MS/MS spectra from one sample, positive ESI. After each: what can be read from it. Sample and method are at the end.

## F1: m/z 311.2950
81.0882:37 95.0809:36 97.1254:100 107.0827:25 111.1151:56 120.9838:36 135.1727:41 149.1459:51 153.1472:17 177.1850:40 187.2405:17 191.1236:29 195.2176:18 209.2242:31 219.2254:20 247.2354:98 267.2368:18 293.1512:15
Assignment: Best ion formula, uncertain: C20H39O2+. Much of the strong signal is not assigned to this ion. Retention time: 781 s.

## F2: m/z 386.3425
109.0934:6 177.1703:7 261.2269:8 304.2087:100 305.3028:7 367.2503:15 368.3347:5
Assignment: Best ion formula, uncertain: C26H44NO+. This scan alone may not settle the call. Much of the strong signal is not assigned to this ion. Retention time: 774 s.

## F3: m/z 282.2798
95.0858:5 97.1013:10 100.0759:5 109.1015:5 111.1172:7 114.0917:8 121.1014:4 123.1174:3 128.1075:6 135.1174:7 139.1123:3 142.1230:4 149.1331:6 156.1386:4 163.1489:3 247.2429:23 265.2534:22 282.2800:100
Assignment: A weak lead: FA 18:1 amide, C18H35NO, [M+H]+. Confidence 0.61. Retention time: 775 s.
Peak formulas, by exact mass: 95.0858 C7H11+ (C11H25NO lost); 97.1013 C7H13+ (C11H23NO lost); 100.0759 C5H10NO+ (C13H26 lost); 109.1015 C8H13+ (C10H23NO lost); 111.1172 C8H15+ (C10H21NO lost); 114.0917 C6H12NO+ (C12H24 lost); 121.1014 C9H13+ (C9H23NO lost); 123.1174 C9H15+ (C9H21NO lost); 128.1075 C7H14NO+ (C11H22 lost); 135.1174 C10H15+ (C8H21NO lost); 139.1123 C9H15O+ (C9H21N lost); 142.1230 C8H16NO+ (C10H20 lost); 149.1331 C11H17+ (C7H19NO lost); 156.1386 C9H18NO+ (C9H18 lost); 247.2429 C18H31+ (H2O + NH3 lost); 265.2534 C18H33O+ (NH3 lost); 282.2800 C18H36NO+ precursor

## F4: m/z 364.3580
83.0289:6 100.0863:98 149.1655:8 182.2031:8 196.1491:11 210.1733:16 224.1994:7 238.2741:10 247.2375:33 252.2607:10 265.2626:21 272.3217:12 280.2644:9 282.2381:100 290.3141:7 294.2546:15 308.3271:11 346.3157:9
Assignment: Best ion formula, uncertain: C24H46NO+. This scan alone may not settle the call. Much of the strong signal is not assigned to this ion. Retention time: 781 s.

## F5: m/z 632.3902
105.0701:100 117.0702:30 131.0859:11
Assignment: Fragments with one fitting formula: 131.0859 C10H11+, 117.0702 C9H9+, 105.0701 C8H9+. Retention time: 779 s.

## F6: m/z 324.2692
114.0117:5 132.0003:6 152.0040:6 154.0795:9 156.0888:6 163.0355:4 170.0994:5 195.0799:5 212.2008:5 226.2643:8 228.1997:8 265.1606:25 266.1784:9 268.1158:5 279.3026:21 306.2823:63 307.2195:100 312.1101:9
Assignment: Best ion formula, uncertain: C23H34N+. This scan alone may not settle the call. Much of the strong signal is not assigned to this ion. Retention time: 767 s.

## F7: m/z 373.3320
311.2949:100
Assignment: Tentatively 2-(2-hydroxyethoxy)ethyl octadecanoate, CCCCCCCCCCCCCCCCCC(=O)OCCOCCO or a related isomer (C22H44O4, [M+H]+). This scan alone may not settle the call. Confidence 0.54. Retention time: 783 s.
Candidates for C22H44O4 [M+H]+, with the chance of each: 2-(2-hydroxyethoxy)ethyl octadecanoate, CCCCCCCCCCCCCCCCCC(=O)OCCOCCO 0.54; 2-(2-hydroxyethoxy)ethyl 16-methylheptadecanoate, CC(C)CCCCCCCCCCCCCCC(=O)OCCOCCO 0.04; 2-(2-hydroxyethoxy)ethyl 2-octyldecanoate, CCCCCCCCC(CCCCCCCC)C(=O)OCCOCCO 0.03; something else 0.39
Peak formulas, by exact mass: 311.2949 C20H39O2+ (C2H6O2 lost)

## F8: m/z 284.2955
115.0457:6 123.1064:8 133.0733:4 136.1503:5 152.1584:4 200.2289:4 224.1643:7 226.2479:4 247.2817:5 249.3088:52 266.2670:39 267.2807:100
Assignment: Best ion formula, uncertain: C18H38NO+. Much of the strong signal is not assigned to this ion. Retention time: 780 s.

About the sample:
Source: Homo sapiens
MS platform: LTQ Orbitrap Velos
Strain: HEK293T-ACE2
Material: cells
Treatment: SARS-CoV-2 infection (USA-WA1/2020)
Project: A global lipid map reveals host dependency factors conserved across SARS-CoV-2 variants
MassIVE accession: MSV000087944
